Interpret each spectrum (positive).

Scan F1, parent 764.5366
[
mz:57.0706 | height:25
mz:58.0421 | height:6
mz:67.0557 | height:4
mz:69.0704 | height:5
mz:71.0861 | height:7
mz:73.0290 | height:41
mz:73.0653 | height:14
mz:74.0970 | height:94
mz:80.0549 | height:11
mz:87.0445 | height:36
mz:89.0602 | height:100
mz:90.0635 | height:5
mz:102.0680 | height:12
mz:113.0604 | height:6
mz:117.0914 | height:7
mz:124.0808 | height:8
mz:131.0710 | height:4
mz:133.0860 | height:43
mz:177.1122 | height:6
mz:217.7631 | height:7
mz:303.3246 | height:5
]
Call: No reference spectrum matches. Formula: undetermined. Fragments with one fitting formula: 133.0860 C6H13O3+, 117.0914 C6H13O2+, 113.0604 C6H9O2+, 89.0602 C4H9O2+, 87.0445 C4H7O2+, 74.0970 C4H12N+, 73.0653 C4H9O+, 73.0290 C3H5O2+, 71.0861 C5H11+, 57.0706 C4H9+. It comes off at 547 s.

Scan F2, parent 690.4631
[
mz:57.0705 | height:32 | ion:C4H9+
mz:59.0498 | height:8 | ion:C3H7O+
mz:69.0706 | height:5 | ion:C5H9+
mz:71.0861 | height:47 | ion:C5H11+
mz:73.0289 | height:6 | ion:C3H5O2+
mz:73.0654 | height:11 | ion:C4H9O+
mz:74.0970 | height:7
mz:87.0446 | height:23 | ion:C4H7O2+
mz:89.0602 | height:71 | ion:C4H9O2+
mz:103.0393 | height:100 | ion:C4H7O3+
mz:103.0755 | height:7 | ion:C5H11O2+
mz:117.0913 | height:8 | ion:C6H13O2+
mz:131.0702 | height:6 | ion:C6H11O3+
mz:133.0860 | height:19 | ion:C6H13O3+
mz:147.0652 | height:8 | ion:C6H11O4+
mz:157.1588 | height:5 | ion:C10H21O+
mz:177.1120 | height:6 | ion:C8H17O4+
]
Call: Likely CCCCCCCCOCCOCCOCCOCCOCCOCCOCCOCCOCCOCCOCCOCC(=O)O (C32H64O14, [M+NH4]+). Class: Carboxylic acids and derivatives. (p = 0.74). It comes off at 553 s.
Possible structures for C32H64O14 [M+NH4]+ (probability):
  CCCCCCCCOCCOCCOCCOCCOCCOCCOCCOCCOCCOCCOCCOCC(=O)O, p=0.74
  other, p=0.26

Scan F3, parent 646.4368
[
mz:57.0706 | height:35 | ion:C4H9+
mz:59.0498 | height:9 | ion:C3H7O+
mz:71.0861 | height:52 | ion:C5H11+
mz:73.0290 | height:5 | ion:C3H5O2+
mz:73.0654 | height:12 | ion:C4H9O+
mz:74.0970 | height:8
mz:87.0446 | height:20 | ion:C4H7O2+
mz:89.0602 | height:66 | ion:C4H9O2+
mz:103.0393 | height:100 | ion:C4H7O3+
mz:103.0755 | height:8 | ion:C5H11O2+
mz:113.1329 | height:4 | ion:C8H17+
mz:117.0912 | height:7 | ion:C6H13O2+
mz:131.0706 | height:6 | ion:C6H11O3+
mz:133.0860 | height:17 | ion:C6H13O3+
mz:147.0652 | height:8 | ion:C6H11O4+
mz:157.1586 | height:5 | ion:C10H21O+
mz:177.1122 | height:6 | ion:C8H17O4+
]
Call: [M+NH4]+ of C30H60O13; best candidate, uncertain: CCCCCCCCOCCOCCOCCOCCOCCOCCOCCOCCOCCOCCOCC(=O)O. Class: Carboxylic acids and derivatives. (p = 0.64). It comes off at 552 s.
Possible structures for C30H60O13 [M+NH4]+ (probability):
  CCCCCCCCOCCOCCOCCOCCOCCOCCOCCOCCOCCOCCOCC(=O)O, p=0.64
  other, p=0.36

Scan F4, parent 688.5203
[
mz:57.0706 | height:15 | ion:C4H9+
mz:58.0420 | height:5
mz:73.0291 | height:19 | ion:C3H5O2+
mz:74.0971 | height:100
mz:80.0548 | height:7
mz:87.0445 | height:18 | ion:C4H7O2+
mz:89.0602 | height:40 | ion:C4H9O2+
mz:102.0676 | height:7
mz:133.0860 | height:15 | ion:C6H13O3+
mz:218.2036 | height:5
]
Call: Ion formula probably C34H74NO12+. (p = 0.64). It comes off at 545 s.

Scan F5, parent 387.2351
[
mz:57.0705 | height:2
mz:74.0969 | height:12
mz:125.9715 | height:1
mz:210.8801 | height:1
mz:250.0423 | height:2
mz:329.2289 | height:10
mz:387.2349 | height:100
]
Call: Ion formula C18H36NaO7+; adduct and structure open. Another ion of the same compound would help confirm this. It comes off at 549 s.

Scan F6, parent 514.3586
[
mz:57.0706 | height:37 | ion:C4H9+
mz:59.0498 | height:13 | ion:C3H7O+
mz:69.0705 | height:4 | ion:C5H9+
mz:71.0861 | height:46 | ion:C5H11+
mz:73.0654 | height:10 | ion:C4H9O+
mz:74.0970 | height:13
mz:87.0446 | height:18 | ion:C4H7O2+
mz:89.0602 | height:58 | ion:C4H9O2+
mz:103.0393 | height:100 | ion:C4H7O3+
mz:103.0757 | height:12 | ion:C5H11O2+
mz:117.0912 | height:4 | ion:C6H13O2+
mz:131.0704 | height:5 | ion:C6H11O3+
mz:133.0859 | height:14 | ion:C6H13O3+
mz:147.0651 | height:7 | ion:C6H11O4+
mz:177.1125 | height:5 | ion:C8H17O4+
mz:216.9580 | height:6
]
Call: [M+NH4]+ of C24H48O10; best candidate, uncertain: CCCCCCCCOCCOCCOCCOCCOCCOCCOCCOCC(=O)O. Class: Carboxylic acids and derivatives. (p = 0.64). It comes off at 551 s.
Possible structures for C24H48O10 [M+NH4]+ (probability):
  CCCCCCCCOCCOCCOCCOCCOCCOCCOCCOCC(=O)O, p=0.64
  other, p=0.36

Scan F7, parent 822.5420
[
mz:57.0706 | height:35 | ion:C4H9+
mz:59.0498 | height:6 | ion:C3H7O+
mz:69.0704 | height:5 | ion:C5H9+
mz:71.0862 | height:37 | ion:C5H11+
mz:73.0291 | height:12 | ion:C3H5O2+
mz:73.0655 | height:11 | ion:C4H9O+
mz:74.0971 | height:100
mz:87.0446 | height:27 | ion:C4H7O2+
mz:89.0602 | height:69 | ion:C4H9O2+
mz:103.0394 | height:74 | ion:C4H7O3+
mz:117.0910 | height:7 | ion:C6H13O2+
mz:133.0860 | height:19 | ion:C6H13O3+
mz:147.0650 | height:7 | ion:C6H11O4+
mz:177.1119 | height:6 | ion:C8H17O4+
]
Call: Ion formula probably C38H80NO17+. (p = 0.51). It comes off at 554 s.

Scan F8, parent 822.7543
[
mz:57.0706 | height:24 | ion:C4H9+
mz:71.0861 | height:10 | ion:C5H11+
mz:73.0290 | height:13 | ion:C3H5O2+
mz:73.0653 | height:5 | ion:C4H9O+
mz:74.0970 | height:100
mz:87.0446 | height:15 | ion:C4H7O2+
mz:89.0602 | height:37
mz:103.0395 | height:22 | ion:C4H7O3+
mz:117.0917 | height:5 | ion:C6H13O2+
mz:133.0861 | height:14
mz:177.1123 | height:5
mz:218.0558 | height:10
]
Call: Ion formula probably C51H100NO6+. (p = 0.88). It comes off at 550 s.

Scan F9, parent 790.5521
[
mz:57.0706 | height:13 | ion:C4H9+
mz:73.0291 | height:5 | ion:C3H5O2+
mz:74.0971 | height:100
mz:87.0446 | height:5 | ion:C4H7O2+
mz:89.0602 | height:14 | ion:C4H9O2+
mz:133.0858 | height:5 | ion:C6H13O3+
]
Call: Ion formula probably C38H80NO15+. The call may need more than this one scan. (p = 0.76). It comes off at 554 s.

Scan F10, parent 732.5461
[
mz:57.0706 | height:15 | ion:C4H9+
mz:58.0421 | height:7
mz:73.0291 | height:25 | ion:C3H5O2+
mz:73.0654 | height:7 | ion:C4H9O+
mz:74.0971 | height:100
mz:80.0551 | height:9
mz:87.0445 | height:18 | ion:C4H7O2+
mz:89.0603 | height:56 | ion:C4H9O2+
mz:102.0682 | height:5
mz:133.0862 | height:20 | ion:C6H13O3+
mz:177.1126 | height:5 | ion:C8H17O4+
mz:217.7832 | height:10
]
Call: Ion formula probably C36H78NO13+. (p = 0.80). It comes off at 546 s.

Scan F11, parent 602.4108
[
mz:57.0706 | height:37 | ion:C4H9+
mz:59.0498 | height:10 | ion:C3H7O+
mz:69.0705 | height:5 | ion:C5H9+
mz:71.0862 | height:51 | ion:C5H11+
mz:73.0654 | height:10 | ion:C4H9O+
mz:74.0971 | height:10
mz:87.0446 | height:18 | ion:C4H7O2+
mz:89.0602 | height:60 | ion:C4H9O2+
mz:103.0393 | height:100 | ion:C4H7O3+
mz:103.0758 | height:8 | ion:C5H11O2+
mz:117.0914 | height:7 | ion:C6H13O2+
mz:131.0707 | height:5 | ion:C6H11O3+
mz:133.0861 | height:14 | ion:C6H13O3+
mz:147.0653 | height:6 | ion:C6H11O4+
mz:157.1587 | height:6 | ion:C10H21O+
mz:177.1120 | height:4 | ion:C8H17O4+
]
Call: [M+NH4]+ of C28H56O12; best candidate, uncertain: CCCCCCCCOCCOCCOCCOCCOCCOCCOCCOCCOCCOCC(=O)O. (p = 0.63). It comes off at 552 s.
Possible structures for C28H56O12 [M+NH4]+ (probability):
  CCCCCCCCOCCOCCOCCOCCOCCOCCOCCOCCOCCOCC(=O)O, p=0.63
  other, p=0.37

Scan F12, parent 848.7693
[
mz:73.0290 | height:10 | ion:C3H5O2+
mz:74.0970 | height:100 | ion:C4H12N+
mz:87.0445 | height:10 | ion:C4H7O2+
mz:89.0602 | height:21
mz:133.0853 | height:8
mz:217.2730 | height:5
]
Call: Ion formula probably C53H102NO6+. (p = 0.78). It comes off at 549 s.

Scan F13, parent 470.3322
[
mz:57.0705 | height:33 | ion:C4H9+
mz:59.0499 | height:16 | ion:C3H7O+
mz:71.0862 | height:52 | ion:C5H11+
mz:73.0653 | height:7 | ion:C4H9O+
mz:74.0971 | height:13
mz:87.0445 | height:16 | ion:C4H7O2+
mz:89.0602 | height:58 | ion:C4H9O2+
mz:103.0394 | height:100 | ion:C4H7O3+
mz:103.0756 | height:18 | ion:C5H11O2+
mz:131.0702 | height:6 | ion:C6H11O3+
mz:133.0864 | height:13 | ion:C6H13O3+
mz:147.0647 | height:5 | ion:C6H11O4+
mz:147.1014 | height:5 | ion:C7H15O3+
mz:157.1583 | height:5 | ion:C10H21O+
]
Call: Tentatively CCCCCCCCOCCOCCOCCOCCOCCOCCOCC(=O)O or a related isomer (C22H44O9, [M+NH4]+). (p = 0.50). It comes off at 549 s.
Possible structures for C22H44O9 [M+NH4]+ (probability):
  CCCCCCCCOCCOCCOCCOCCOCCOCCOCC(=O)O, p=0.41
  other, p=0.59

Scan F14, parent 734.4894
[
mz:57.0706 | height:28 | ion:C4H9+
mz:59.0498 | height:8 | ion:C3H7O+
mz:71.0861 | height:41 | ion:C5H11+
mz:73.0290 | height:6 | ion:C3H5O2+
mz:73.0654 | height:12 | ion:C4H9O+
mz:74.0970 | height:10
mz:87.0446 | height:22 | ion:C4H7O2+
mz:89.0602 | height:64 | ion:C4H9O2+
mz:103.0393 | height:100 | ion:C4H7O3+
mz:103.0756 | height:6 | ion:C5H11O2+
mz:113.1326 | height:4 | ion:C8H17+
mz:117.0911 | height:8 | ion:C6H13O2+
mz:131.0704 | height:5 | ion:C6H11O3+
mz:133.0860 | height:17 | ion:C6H13O3+
mz:147.0653 | height:7 | ion:C6H11O4+
mz:157.1589 | height:5 | ion:C10H21O+
mz:177.1121 | height:6 | ion:C8H17O4+
]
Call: [M+NH4]+ of C34H68O15; best candidate, uncertain: CCCCCCCCOCCOCCOCCOCCOCCOCCOCCOCCOCCOCCOCCOCCOCC(=O)O. Class: Carboxylic acids and derivatives. (p = 0.63). It comes off at 553 s.
Possible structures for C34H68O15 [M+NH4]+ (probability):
  CCCCCCCCOCCOCCOCCOCCOCCOCCOCCOCCOCCOCCOCCOCCOCC(=O)O, p=0.63
  other, p=0.37

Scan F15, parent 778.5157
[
mz:57.0706 | height:36 | ion:C4H9+
mz:59.0499 | height:8 | ion:C3H7O+
mz:69.0705 | height:6 | ion:C5H9+
mz:71.0862 | height:44 | ion:C5H11+
mz:73.0291 | height:16 | ion:C3H5O2+
mz:73.0654 | height:17 | ion:C4H9O+
mz:74.0971 | height:29
mz:87.0447 | height:29 | ion:C4H7O2+
mz:89.0602 | height:90 | ion:C4H9O2+
mz:103.0394 | height:100 | ion:C4H7O3+
mz:103.0758 | height:4 | ion:C5H11O2+
mz:113.1328 | height:4 | ion:C8H17+
mz:117.0913 | height:11 | ion:C6H13O2+
mz:131.0705 | height:6 | ion:C6H11O3+
mz:133.0861 | height:25 | ion:C6H13O3+
mz:147.0651 | height:8 | ion:C6H11O4+
mz:157.1587 | height:4 | ion:C10H21O+
mz:177.1119 | height:8 | ion:C8H17O4+
]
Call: Ion formula probably C36H76NO16+. (p = 0.51). It comes off at 554 s.

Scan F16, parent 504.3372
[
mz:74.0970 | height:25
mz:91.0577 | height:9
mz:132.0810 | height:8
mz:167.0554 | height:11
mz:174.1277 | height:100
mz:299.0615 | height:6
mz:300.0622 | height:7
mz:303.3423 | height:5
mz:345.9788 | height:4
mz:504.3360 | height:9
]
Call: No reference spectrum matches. Formula: undetermined. Fragments with one fitting formula: 132.0810 C9H10N+, 74.0970 C4H12N+. It comes off at 549 s.

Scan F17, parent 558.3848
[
mz:57.0706 | height:32 | ion:C4H9+
mz:59.0499 | height:10 | ion:C3H7O+
mz:69.0705 | height:5 | ion:C5H9+
mz:71.0862 | height:49 | ion:C5H11+
mz:73.0654 | height:10 | ion:C4H9O+
mz:74.0971 | height:9
mz:87.0446 | height:17 | ion:C4H7O2+
mz:89.0603 | height:57 | ion:C4H9O2+
mz:103.0394 | height:100 | ion:C4H7O3+
mz:103.0758 | height:13 | ion:C5H11O2+
mz:117.0914 | height:8 | ion:C6H13O2+
mz:131.0700 | height:5 | ion:C6H11O3+
mz:133.0860 | height:16 | ion:C6H13O3+
mz:147.0650 | height:7 | ion:C6H11O4+
mz:157.1586 | height:5 | ion:C10H21O+
mz:177.1121 | height:5 | ion:C8H17O4+
mz:217.8548 | height:6
]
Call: [M+NH4]+ of C26H52O11; best candidate, uncertain: CCCCCCCCOCCOCCOCCOCCOCCOCCOCCOCCOCC(=O)O. (p = 0.52). It comes off at 550 s.
Possible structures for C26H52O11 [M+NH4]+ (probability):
  CCCCCCCCOCCOCCOCCOCCOCCOCCOCCOCCOCC(=O)O, p=0.52
  other, p=0.48

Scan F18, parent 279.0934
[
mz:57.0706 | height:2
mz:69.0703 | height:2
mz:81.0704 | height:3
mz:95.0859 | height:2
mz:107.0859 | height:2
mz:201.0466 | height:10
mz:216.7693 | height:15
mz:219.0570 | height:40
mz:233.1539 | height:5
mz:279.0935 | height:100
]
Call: Likely Triphenylphosphine oxide, O=P(c1ccccc1)(c1ccccc1)c1ccccc1 (C18H15OP, [M+H]+). It comes off at 545 s.

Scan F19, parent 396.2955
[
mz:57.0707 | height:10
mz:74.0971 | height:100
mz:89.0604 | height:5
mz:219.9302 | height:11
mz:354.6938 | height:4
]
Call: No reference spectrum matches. Formula candidates: C19H42NO7+, score 0.55. Under C19H42NO7+: fragment formulas: 89.0604 C4H9O2+, 57.0707 C4H9+. It comes off at 544 s.

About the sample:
Acquired on: Q Exactive HF
Run type: blank
Title: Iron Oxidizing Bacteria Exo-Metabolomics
